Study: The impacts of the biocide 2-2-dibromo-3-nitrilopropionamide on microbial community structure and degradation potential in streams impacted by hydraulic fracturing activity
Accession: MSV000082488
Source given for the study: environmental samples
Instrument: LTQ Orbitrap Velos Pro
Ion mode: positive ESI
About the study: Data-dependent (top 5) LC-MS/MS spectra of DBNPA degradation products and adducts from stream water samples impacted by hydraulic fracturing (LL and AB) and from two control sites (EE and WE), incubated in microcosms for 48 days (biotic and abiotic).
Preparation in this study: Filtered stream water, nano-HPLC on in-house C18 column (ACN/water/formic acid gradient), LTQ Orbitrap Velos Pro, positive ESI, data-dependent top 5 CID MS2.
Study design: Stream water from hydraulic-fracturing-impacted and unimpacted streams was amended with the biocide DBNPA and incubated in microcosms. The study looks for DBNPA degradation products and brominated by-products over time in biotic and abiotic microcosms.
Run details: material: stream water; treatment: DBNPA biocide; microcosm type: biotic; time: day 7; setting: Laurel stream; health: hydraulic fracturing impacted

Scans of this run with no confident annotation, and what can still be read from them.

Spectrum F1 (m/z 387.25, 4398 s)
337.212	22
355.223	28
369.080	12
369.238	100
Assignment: No confident formula. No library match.

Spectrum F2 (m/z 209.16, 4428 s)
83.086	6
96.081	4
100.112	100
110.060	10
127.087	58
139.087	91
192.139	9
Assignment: No confident formula. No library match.

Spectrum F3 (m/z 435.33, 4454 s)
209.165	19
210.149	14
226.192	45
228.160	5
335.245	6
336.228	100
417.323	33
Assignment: No confident formula. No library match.

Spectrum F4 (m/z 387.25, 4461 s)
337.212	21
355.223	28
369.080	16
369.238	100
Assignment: No confident formula. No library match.

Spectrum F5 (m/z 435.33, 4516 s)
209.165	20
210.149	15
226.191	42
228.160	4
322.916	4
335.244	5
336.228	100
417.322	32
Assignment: No confident formula. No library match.

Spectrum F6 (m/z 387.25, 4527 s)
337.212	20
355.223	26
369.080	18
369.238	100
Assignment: No confident formula. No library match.

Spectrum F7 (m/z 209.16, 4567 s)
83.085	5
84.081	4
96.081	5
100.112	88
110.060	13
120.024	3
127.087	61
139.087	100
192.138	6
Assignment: No confident formula. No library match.

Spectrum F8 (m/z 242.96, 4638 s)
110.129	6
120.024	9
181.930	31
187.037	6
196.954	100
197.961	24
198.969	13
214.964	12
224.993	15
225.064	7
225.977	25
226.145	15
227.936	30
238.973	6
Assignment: Reads as metal adduct ion. (p = 0.60)

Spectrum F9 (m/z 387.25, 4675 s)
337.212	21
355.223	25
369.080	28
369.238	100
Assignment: No confident formula. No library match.

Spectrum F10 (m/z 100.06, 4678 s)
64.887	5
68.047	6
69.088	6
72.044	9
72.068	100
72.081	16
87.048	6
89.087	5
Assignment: No confident formula. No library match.

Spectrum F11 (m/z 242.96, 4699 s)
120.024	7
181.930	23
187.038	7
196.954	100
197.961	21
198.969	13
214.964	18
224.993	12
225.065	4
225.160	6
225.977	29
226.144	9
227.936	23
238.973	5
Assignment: Reads as metal adduct ion. (p = 0.60)

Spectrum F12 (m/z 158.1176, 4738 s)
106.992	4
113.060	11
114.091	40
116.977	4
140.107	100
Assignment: No confident formula. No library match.

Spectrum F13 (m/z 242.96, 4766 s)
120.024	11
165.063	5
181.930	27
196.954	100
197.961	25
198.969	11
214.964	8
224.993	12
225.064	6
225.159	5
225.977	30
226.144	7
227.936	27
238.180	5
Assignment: Reads as metal adduct ion. (p = 0.60)
